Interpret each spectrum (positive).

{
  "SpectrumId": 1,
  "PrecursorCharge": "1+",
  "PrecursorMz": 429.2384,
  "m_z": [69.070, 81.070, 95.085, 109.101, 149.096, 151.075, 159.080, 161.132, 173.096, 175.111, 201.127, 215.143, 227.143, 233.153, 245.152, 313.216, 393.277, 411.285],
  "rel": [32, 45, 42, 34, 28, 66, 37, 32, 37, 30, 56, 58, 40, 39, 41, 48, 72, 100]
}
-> Low-mass fragments fit 161.132 C12H17+, 149.096 C10H13O+, 109.101 C8H13+, 95.085 C7H11+, 81.070 C6H9+, 69.070 C5H9+. Observed at 345 s.

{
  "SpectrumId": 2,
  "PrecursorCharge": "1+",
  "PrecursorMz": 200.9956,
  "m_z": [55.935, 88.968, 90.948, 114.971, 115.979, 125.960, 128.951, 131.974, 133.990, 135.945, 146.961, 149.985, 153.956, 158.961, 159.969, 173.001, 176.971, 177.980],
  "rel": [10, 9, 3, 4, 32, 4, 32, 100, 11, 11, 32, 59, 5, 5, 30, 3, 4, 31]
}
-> Reads as inorganic or metal-containing ion. (p = 0.80). Observed at 348 s.

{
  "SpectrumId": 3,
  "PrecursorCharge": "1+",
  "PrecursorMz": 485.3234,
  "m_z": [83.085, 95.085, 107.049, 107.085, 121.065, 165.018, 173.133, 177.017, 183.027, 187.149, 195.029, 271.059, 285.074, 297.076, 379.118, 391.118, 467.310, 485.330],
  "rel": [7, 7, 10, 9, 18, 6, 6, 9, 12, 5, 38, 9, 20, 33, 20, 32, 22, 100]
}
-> Low-mass fragments fit 173.133 C13H17+, 121.065 C8H9O+, 107.085 C8H11+, 107.049 C7H7O+, 95.085 C7H11+, 83.085 C6H11+. Observed at 349 s.

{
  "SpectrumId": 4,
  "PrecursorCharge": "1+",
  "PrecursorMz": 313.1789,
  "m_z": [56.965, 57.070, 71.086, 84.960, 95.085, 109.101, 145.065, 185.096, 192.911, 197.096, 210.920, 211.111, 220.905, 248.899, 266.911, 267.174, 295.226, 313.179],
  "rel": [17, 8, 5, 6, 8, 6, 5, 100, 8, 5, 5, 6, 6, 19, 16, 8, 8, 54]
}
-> Ion C20H25O3+, likely [M+H]+ of C20H24O3; structure open. Class: Prenol lipids. This scan alone may not settle the call. (p = 0.84). Observed at 351 s.
Peak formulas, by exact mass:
  57.070: C4H9+
  71.086: C5H11+
  95.085: C7H11+
  109.101: C8H13+
  145.065: C10H9O+
  185.096: C13H13O+
  197.096: C14H13O+
  211.111: C15H15O+
  267.174: C19H23O+ (loss of CH2O2)
  313.179: precursor
Structure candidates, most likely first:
  C=C(C)c1ccc2c(c1)C(=O)CC1C(C)(C(=O)O)CCCC21C as [M+H]+ (in silico): 12%
  15-Hydroxy-7-oxodehydroabietic acid, CC(C)(O)c1ccc2c(c1)C(=O)CC1C(C)(C(=O)O)CCCC21C as [M+H-H2O]+: 3%
  other: 85%

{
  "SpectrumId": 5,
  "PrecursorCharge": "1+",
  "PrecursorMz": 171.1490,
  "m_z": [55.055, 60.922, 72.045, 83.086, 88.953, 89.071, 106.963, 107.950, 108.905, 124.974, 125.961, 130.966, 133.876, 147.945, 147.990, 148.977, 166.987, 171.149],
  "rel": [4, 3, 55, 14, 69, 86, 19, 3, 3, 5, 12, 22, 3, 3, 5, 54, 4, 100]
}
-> Ion C9H19N2O+, likely [M+H]+ of C9H18N2O; structure open. Observed at 352 s.

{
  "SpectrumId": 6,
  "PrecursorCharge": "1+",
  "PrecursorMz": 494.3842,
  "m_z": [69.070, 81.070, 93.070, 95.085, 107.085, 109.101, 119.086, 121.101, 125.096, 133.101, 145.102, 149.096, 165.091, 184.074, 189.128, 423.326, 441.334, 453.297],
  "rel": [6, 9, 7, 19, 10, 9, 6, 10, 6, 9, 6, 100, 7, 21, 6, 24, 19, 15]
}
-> Tentative formulas, best first: C29H52NO5+ 0.88. If C29H52NO5+: fragment formulas: 441.334 C29H45O3+, 423.326 C29H43O2+, 189.128 C13H17O+, 165.091 C10H13O2+, 149.096 C10H13O+, 133.101 C10H13+, 125.096 C8H13O+, 121.101 C9H13+, 119.086 C9H11+, 109.101 C8H13+, 107.085 C8H11+, 95.085 C7H11+, 93.070 C7H9+, 81.070 C6H9+, 69.070 C5H9+. Observed at 354 s.

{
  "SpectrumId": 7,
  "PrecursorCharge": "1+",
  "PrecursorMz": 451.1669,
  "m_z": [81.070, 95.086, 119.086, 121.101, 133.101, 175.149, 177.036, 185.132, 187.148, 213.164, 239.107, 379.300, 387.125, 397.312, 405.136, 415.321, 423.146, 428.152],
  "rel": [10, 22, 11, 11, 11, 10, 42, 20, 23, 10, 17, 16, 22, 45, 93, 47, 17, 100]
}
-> Low-mass fragments fit 133.101 C10H13+, 121.101 C9H13+, 119.086 C9H11+, 95.086 C7H11+, 81.070 C6H9+. Observed at 358 s.

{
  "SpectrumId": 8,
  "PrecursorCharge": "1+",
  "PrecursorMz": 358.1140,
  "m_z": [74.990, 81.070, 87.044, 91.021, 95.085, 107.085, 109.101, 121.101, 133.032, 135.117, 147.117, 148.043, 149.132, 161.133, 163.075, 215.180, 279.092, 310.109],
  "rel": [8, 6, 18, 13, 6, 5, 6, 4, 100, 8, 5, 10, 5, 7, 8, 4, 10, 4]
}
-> Ion formula probably C16H24NO4S2+. (p = 0.54). Observed at 360 s.
Peak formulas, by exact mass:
  74.990: C2H3OS+
  81.070: C6H9+
  87.044: C4H7O2+
  91.021: C3H7OS+
  95.085: C7H11+
  107.085: C8H11+
  109.101: C8H13+
  121.101: C9H13+
  133.032: C5H9O2S+
  135.117: C10H15+
  147.117: C11H15+
  148.043: C5H10NO2S+
  149.132: C11H17+
  161.133: C12H17+
  163.075: C10H11O2+
  279.092: C14H17NO3S+•

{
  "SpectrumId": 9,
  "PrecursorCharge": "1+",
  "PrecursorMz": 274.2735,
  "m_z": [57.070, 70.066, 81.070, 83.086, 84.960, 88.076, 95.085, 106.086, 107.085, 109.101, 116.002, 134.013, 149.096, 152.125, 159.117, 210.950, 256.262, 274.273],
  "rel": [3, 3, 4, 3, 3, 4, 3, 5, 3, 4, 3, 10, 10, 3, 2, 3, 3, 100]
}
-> Ion formula C16H36NO2+; adduct and structure open. Observed at 361 s.

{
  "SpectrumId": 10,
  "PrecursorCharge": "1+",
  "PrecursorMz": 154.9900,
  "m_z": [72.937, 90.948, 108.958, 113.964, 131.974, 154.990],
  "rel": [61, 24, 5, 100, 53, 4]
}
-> Reads as inorganic or metal-containing ion. (p = 0.80). Observed at 362 s.

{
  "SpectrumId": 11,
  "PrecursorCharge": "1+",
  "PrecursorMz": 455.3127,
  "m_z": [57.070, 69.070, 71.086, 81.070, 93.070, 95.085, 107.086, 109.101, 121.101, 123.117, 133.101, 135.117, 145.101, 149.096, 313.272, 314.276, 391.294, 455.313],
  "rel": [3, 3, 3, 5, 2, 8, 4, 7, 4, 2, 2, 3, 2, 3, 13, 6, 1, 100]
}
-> Ion formula probably C27H44NaO4+. This ion alone may not settle the call. (p = 0.69). Observed at 362 s.
Peak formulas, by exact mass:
  57.070: C4H9+
  69.070: C5H9+
  71.086: C5H11+
  81.070: C6H9+
  93.070: C7H9+
  95.085: C7H11+
  107.086: C8H11+
  109.101: C8H13+
  121.101: C9H13+
  123.117: C9H15+
  133.101: C10H13+
  135.117: C10H15+
  145.101: C11H13+
  149.096: C10H13O+
  455.313: precursor

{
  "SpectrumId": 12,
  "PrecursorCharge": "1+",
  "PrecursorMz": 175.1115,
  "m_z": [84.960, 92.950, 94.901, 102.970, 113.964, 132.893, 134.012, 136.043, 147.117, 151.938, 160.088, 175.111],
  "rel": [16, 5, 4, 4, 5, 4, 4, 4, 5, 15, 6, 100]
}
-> Ion formula probably C12H15O+. May be an in-source fragment. Observed at 363 s.

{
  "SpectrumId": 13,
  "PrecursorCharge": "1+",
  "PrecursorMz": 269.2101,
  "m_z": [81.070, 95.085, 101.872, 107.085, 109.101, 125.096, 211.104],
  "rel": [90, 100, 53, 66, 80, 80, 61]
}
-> Ion formula probably C16H29O3+. (p = 0.71). Observed at 364 s.
Peak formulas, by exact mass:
  81.070: C6H9+
  95.085: C7H11+
  107.085: C8H11+
  109.101: C8H13+
  125.096: C8H13O+

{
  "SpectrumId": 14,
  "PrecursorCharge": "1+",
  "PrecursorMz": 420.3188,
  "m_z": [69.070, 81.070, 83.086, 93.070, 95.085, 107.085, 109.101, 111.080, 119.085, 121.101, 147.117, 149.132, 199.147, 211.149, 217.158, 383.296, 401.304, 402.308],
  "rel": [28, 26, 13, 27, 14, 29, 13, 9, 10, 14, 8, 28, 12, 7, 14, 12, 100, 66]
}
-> Ion formula C26H43O4+; adduct and structure open. The selected precursor is its M+1 isotope peak. (p = 0.94). Observed at 367 s.

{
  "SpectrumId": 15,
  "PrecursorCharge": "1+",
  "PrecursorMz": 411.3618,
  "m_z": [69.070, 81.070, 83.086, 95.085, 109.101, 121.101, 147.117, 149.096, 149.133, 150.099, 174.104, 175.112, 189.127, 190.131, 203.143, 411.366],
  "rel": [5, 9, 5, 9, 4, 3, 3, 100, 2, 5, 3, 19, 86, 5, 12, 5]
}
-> [M+H]+ of C29H46O; a weak lead is CC(C)=CCCC(C)CCCC(C)=CCCC1(C)CCc2cc(C)c(C)c(C)c2O1 or something close to it. Class: Prenol lipids. (p = 0.51). Observed at 367 s.
Peak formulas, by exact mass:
  69.070: C5H9+
  81.070: C6H9+
  83.086: C6H11+
  95.085: C7H11+
  149.096: C10H13O+
  175.112: C12H15O+
  189.127: C13H17O+
  203.143: C14H19O+
  411.366: precursor
Structure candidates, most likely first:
  CC(C)=CCCC(C)CCCC(C)=CCCC1(C)CCc2cc(C)c(C)c(C)c2O1 as [M+H]+: 9%
  CC(C)=CCCC(C)CCCC(C)CCCC1(C)CCc2c(C)c(O)c(C)c(C)c2O1 as [M+H-H2O]+: 6%
  CC(C)=CCCC(C)CCCC(C)=CCCC1(C)CCc2c(C)cc(C)c(C)c2O1 as [M+H]+ (in silico): 3%
  other: 82%

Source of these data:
Sample origin: Rattus norvegicus
Acquired on: maXis
Material: feces
Method: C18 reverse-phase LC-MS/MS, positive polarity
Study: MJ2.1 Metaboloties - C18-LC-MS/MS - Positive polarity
